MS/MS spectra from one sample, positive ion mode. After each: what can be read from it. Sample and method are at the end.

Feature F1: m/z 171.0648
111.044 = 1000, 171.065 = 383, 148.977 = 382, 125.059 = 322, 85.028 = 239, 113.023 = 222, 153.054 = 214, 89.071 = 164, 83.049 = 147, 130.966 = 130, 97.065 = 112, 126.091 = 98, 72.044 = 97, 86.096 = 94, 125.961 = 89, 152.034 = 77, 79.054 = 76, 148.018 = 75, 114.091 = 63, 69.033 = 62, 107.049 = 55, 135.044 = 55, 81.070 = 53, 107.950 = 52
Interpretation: Ion C8H11O4+, likely [M+H]+ of C8H10O4; structure open. Retention 1.0 min.
Peak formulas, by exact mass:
  m/z 69.033 C4H5O+
  m/z 79.054 C6H7+ (C2H4O4 lost)
  m/z 81.070 C6H9+ (C2H2O4 lost)
  m/z 83.049 C5H7O+ (C3H4O3 lost)
  m/z 85.028 C4H5O2+ (C4H6O2 lost)
  m/z 97.065 C6H9O+ (C2H2O3 lost)
  m/z 107.049 C7H7O+ (CH2O2 + H2O lost)
  m/z 111.044 C6H7O2+ (C2H4O2 lost)
  m/z 113.023 C5H5O3+ (C3H6O lost)
  m/z 125.059 C7H9O2+ (CH2O2 lost)
  m/z 135.044 C8H7O2+ (2 H2O lost)
  m/z 153.054 C8H9O3+ (H2O lost)
  m/z 171.065 C8H11O4+ (precursor)

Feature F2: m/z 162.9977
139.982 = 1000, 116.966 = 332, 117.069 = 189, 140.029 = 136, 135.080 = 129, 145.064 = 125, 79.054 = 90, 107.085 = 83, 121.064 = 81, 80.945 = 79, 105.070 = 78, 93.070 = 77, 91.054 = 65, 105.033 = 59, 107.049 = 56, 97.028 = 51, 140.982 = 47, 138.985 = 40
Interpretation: Reads as inorganic or metal-containing ion. This scan alone may not settle the call. Retention 0.8 min.

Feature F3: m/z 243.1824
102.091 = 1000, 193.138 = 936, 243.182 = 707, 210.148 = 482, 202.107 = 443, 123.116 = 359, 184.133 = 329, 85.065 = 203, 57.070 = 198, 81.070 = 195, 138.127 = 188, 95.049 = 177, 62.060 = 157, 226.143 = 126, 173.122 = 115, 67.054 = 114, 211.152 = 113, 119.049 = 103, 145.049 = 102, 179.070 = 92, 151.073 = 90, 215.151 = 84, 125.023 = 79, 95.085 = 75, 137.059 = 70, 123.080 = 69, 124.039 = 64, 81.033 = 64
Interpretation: Low-mass fragments fit 138.127 C9H16N+, 123.116 C9H15+, 102.091 C5H12NO+, 95.085 C7H11+, 81.070 C6H9+, 67.054 C5H7+, 62.060 C2H8NO+, 57.070 C4H9+. Retention 1.0 min.

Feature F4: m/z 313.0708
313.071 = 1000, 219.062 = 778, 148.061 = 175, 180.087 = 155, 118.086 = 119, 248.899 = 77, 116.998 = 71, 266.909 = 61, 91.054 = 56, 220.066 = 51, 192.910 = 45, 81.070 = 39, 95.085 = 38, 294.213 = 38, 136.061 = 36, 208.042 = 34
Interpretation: Ion formula probably C12H18NaO6S+. Retention 1.0 min.
Peak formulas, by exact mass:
  m/z 81.070 C6H9+
  m/z 91.054 C7H7+
  m/z 95.085 C7H11+
  m/z 116.998 C2H6NaO2S+
  m/z 219.062 C10H12NaO4+ (C2H6O2S lost)
  m/z 313.071 C12H18NaO6S+ (precursor)

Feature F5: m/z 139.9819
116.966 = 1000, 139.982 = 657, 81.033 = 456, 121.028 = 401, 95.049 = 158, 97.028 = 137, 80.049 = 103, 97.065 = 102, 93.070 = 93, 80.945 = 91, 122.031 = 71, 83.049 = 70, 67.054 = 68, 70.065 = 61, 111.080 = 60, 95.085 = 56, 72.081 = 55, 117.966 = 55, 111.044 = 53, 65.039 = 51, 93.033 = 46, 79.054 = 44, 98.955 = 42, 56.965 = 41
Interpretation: Unassigned. Retention 1.1 min.

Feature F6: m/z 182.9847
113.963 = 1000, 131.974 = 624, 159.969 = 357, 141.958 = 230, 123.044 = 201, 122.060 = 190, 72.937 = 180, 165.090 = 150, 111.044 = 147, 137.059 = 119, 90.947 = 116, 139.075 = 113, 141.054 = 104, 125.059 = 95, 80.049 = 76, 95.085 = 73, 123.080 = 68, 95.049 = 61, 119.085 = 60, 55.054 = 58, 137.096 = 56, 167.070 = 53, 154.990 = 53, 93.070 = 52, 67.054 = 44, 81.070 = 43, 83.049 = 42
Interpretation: Reads as iron adduct ion (FeC5H7N2O2+). This scan alone may not settle the call. Retention 1.0 min.

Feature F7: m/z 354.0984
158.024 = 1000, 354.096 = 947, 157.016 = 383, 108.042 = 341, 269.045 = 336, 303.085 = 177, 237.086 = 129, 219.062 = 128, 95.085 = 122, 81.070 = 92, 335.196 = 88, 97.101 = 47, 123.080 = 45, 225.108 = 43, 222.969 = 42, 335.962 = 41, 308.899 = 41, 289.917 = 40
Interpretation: Low-mass fragments fit 95.085 C7H11+, 81.070 C6H9+. Retention 1.1 min.

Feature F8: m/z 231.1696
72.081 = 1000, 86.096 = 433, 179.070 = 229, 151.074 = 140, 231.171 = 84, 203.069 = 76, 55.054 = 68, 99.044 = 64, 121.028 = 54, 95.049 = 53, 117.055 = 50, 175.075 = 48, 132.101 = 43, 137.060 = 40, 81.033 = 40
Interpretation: Ion C11H23N2O3+, likely [M+H]+ of C11H22N2O3; structure open. Retention 1.0 min.
Possible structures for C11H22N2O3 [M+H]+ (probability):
  14% Valylleucine, CC(C)CC(NC(=O)C(N)C(C)C)C(=O)O
  6% ValylIsoleucine, CCC(C)C(NC(=O)C(N)C(C)C)C(=O)O
  80% none of these
Peak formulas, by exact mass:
  m/z 55.054 C4H7+
  m/z 72.081 C4H10N+
  m/z 81.033 C5H5O+
  m/z 86.096 C5H12N+
  m/z 95.049 C6H7O+
  m/z 99.044 C5H7O2+
  m/z 117.055 C5H9O3+
  m/z 121.028 C7H5O2+
  m/z 132.101 C6H14NO2+ (C5H9NO lost)
  m/z 231.171 C11H23N2O3+ (precursor)

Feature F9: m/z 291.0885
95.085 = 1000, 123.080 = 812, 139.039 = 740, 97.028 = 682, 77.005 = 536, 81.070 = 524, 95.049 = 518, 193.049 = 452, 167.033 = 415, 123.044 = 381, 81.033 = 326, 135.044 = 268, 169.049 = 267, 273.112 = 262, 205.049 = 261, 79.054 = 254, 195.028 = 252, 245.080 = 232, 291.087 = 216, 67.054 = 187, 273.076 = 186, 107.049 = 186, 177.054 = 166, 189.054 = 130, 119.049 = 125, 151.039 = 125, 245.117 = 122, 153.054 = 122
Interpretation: Ion C12H19O6S+, likely [M+H]+ of C12H18O6S; structure open. Retention 0.8 min.
Peak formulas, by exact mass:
  m/z 67.054 C5H7+
  m/z 77.005 C2H5OS+
  m/z 79.054 C6H7+
  m/z 81.033 C5H5O+
  m/z 81.070 C6H9+
  m/z 95.049 C6H7O+
  m/z 95.085 C7H11+
  m/z 97.028 C5H5O2+
  m/z 107.049 C7H7O+
  m/z 119.049 C8H7O+
  m/z 123.044 C7H7O2+
  m/z 123.080 C8H11O+
  m/z 135.044 C8H7O2+
  m/z 139.039 C7H7O3+
  m/z 151.039 C8H7O3+
  m/z 153.054 C8H9O3+
  m/z 167.033 C8H7O4+
  m/z 169.049 C8H9O4+
  m/z 177.054 C10H9O3+
  m/z 189.054 C11H9O3+
  m/z 193.049 C10H9O4+ (C2H10O2S lost)
  m/z 195.028 C9H7O5+ (C3H12OS lost)
  m/z 205.049 C11H9O4+ (CH10O2S lost)
  m/z 291.087 C12H19O6S+ (precursor)

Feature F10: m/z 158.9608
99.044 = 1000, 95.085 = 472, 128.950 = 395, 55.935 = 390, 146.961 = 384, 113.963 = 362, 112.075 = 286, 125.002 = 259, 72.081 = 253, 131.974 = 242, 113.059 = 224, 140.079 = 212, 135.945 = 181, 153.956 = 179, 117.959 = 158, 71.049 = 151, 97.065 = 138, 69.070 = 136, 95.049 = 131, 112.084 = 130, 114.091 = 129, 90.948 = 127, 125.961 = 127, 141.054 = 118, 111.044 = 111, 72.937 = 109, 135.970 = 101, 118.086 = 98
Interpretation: Reads as iron adduct ion (FeC3H5NO3+). Retention 1.0 min.

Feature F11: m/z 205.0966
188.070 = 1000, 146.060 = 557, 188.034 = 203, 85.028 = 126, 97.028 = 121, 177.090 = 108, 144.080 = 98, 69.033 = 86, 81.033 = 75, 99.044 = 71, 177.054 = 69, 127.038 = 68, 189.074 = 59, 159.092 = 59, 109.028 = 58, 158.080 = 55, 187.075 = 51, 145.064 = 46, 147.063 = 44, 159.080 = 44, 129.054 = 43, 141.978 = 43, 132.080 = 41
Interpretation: [M+H]+ of C11H12N2O2, probably Tryptophan, NC(Cc1c[nH]c2ccccc12)C(=O)O. Retention 0.9 min.
Possible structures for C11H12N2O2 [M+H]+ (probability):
  85% Tryptophan, NC(Cc1c[nH]c2ccccc12)C(=O)O
  15% none of these
Peak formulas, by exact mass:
  m/z 69.033 C4H5O+
  m/z 81.033 C5H5O+
  m/z 85.028 C4H5O2+
  m/z 97.028 C5H5O2+
  m/z 99.044 C5H7O2+
  m/z 109.028 C6H5O2+ (C5H8N2 lost)
  m/z 132.080 C9H10N+ (C2H3NO2 lost)
  m/z 144.080 C10H10N+ (CH3NO2 lost)
  m/z 145.064 C10H9O+ (CH4N2O lost)
  m/z 146.060 C9H8NO+ (C2H5NO lost)
  m/z 159.092 C10H11N2+ tryptophan immonium
  m/z 188.070 C11H10NO2+ (NH3 lost)

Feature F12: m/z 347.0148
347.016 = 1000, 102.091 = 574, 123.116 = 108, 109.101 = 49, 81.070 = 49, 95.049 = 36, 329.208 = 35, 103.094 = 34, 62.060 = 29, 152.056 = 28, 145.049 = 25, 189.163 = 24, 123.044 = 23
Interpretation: Low-mass fragments fit 123.116 C9H15+, 109.101 C8H13+, 102.091 C5H12NO+, 95.049 C6H7O+, 81.070 C6H9+. Retention 1.0 min.

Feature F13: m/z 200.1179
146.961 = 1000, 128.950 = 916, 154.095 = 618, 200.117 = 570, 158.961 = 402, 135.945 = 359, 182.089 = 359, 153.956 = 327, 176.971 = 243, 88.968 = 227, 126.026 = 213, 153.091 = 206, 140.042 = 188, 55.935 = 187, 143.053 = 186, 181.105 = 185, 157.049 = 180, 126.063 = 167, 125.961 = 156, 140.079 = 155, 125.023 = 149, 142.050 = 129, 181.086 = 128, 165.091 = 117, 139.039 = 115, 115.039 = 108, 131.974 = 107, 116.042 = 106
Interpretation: Unknown. Retention 1.0 min.

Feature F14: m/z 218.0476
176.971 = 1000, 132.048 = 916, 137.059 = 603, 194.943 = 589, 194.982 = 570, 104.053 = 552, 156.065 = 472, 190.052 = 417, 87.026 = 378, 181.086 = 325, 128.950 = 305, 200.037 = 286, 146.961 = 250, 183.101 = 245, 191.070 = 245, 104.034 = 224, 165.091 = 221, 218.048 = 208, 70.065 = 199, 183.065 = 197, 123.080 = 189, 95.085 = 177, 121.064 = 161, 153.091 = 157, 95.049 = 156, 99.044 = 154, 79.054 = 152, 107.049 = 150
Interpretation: Ion formula probably C8H12NO4S+. This scan alone may not settle the call. Retention 1.1 min.
Peak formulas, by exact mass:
  m/z 70.065 C4H8N+
  m/z 79.054 C6H7+
  m/z 87.026 C4H7S+
  m/z 95.049 C6H7O+
  m/z 95.085 C7H11+
  m/z 99.044 C5H7O2+
  m/z 104.034 C3H6NO3+
  m/z 104.053 C4H10NS+
  m/z 107.049 C7H7O+
  m/z 121.064 C8H9O+ (H3NO3S lost)
  m/z 123.080 C8H11O+ (HNO3S lost)
  m/z 132.048 C5H10NOS+ (C3H2O3 lost)
  m/z 137.059 C8H9O2+ (H3NO2S lost)
  m/z 146.961 C3HNO4S+•
  m/z 156.065 C7H10NO3+ (CH2OS lost)
  m/z 190.052 C7H12NO3S+ (CO lost)
  m/z 200.037 C8H10NO3S+ (H2O lost)
  m/z 218.048 C8H12NO4S+ (precursor)

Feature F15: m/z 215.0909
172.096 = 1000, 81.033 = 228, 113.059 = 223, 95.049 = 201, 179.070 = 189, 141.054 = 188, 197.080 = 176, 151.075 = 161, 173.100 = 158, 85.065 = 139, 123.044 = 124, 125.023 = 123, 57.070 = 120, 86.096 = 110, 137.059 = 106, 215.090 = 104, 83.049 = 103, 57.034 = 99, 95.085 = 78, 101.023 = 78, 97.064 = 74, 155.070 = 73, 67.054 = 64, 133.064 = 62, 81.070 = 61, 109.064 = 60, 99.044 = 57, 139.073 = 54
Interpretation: Mass differences fit H2O to 197.080, 2 H2O to 179.070, CH2O2 + H2O to 151.075, C5H8O4 to 83.049. Low-mass fragments fit 155.070 C8H11O3+, 141.054 C7H9O3+, 125.023 C6H5O3+, 123.044 C7H7O2+, 113.059 C6H9O2+, 109.064 C7H9O+, 101.023 C4H5O3+, 99.044 C5H7O2+, 97.064 C6H9O+, 95.085 C7H11+, 95.049 C6H7O+, 85.065 C5H9O+, 83.049 C5H7O+, 81.070 C6H9+, 81.033 C5H5O+, 67.054 C5H7+, 57.070 C4H9+, 57.034 C3H5O+. Retention 1.0 min.

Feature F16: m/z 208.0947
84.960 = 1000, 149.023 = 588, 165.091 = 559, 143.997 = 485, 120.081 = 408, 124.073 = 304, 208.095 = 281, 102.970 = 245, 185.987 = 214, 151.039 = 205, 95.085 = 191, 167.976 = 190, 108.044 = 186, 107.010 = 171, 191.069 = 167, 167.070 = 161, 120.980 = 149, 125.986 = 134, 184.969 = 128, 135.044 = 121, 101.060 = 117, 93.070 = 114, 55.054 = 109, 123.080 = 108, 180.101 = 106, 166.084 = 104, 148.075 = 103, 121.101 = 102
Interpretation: Ion formula probably C9H15NNaO3+. The call may need more than this one scan. Retention 0.9 min.

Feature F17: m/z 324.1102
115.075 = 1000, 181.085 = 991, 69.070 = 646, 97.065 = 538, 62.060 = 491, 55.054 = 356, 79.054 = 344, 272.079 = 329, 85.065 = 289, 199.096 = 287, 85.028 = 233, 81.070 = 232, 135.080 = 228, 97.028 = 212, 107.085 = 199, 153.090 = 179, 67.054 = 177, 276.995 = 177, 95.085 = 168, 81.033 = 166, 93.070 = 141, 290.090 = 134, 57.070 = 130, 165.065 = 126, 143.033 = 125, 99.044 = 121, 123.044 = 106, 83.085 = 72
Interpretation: Candidate ion formulas, none certain: C12H22NO7S+ (96% of fragment height). Assuming C12H22NO7S+: fragments: 272.079 C8H18NO7S+, 199.096 C10H15O4+, 181.085 C10H13O3+, 153.090 C9H13O2+, 143.033 C6H7O4+, 135.080 C9H11O+, 123.044 C7H7O2+, 115.075 C6H11O2+, 107.085 C8H11+, 99.044 C5H7O2+, 97.065 C6H9O+, 97.028 C5H5O2+, 95.085 C7H11+, 93.070 C7H9+, 85.065 C5H9O+, 85.028 C4H5O2+, 83.085 C6H11+, 81.070 C6H9+, 81.033 C5H5O+, 79.054 C6H7+, 69.070 C5H9+, 67.054 C5H7+, 62.060 C2H8NO+, 57.070 C4H9+, 55.054 C4H7+. Retention 1.1 min.

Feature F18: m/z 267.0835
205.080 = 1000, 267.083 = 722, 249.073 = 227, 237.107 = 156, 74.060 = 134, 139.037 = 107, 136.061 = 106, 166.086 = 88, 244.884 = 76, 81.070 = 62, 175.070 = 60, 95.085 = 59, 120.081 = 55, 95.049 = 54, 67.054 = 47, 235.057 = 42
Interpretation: Ion C11H16NaO6+, likely [M+Na]+ of C11H16O6; structure open. Some main peaks are unassigned, so the spectrum may be mixed. Retention 1.0 min.

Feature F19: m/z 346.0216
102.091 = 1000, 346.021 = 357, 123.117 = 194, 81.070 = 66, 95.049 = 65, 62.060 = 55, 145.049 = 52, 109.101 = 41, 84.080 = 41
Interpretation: Low-mass fragments fit 145.049 C6H9O4+, 123.117 C9H15+, 102.091 C5H12NO+, 95.049 C6H7O+, 81.070 C6H9+, 62.060 C2H8NO+. Retention 1.1 min.

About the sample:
Organism or sample type: Alternaria
Instrument: Q Exactive
Sample: method: C18 reverse phase, positive ESI, Q Exactive; time: 3 weeks; material: fungal culture extract; extract: ethyl acetate
Dataset: Chemical and Genetic Fungal Diversity
Repository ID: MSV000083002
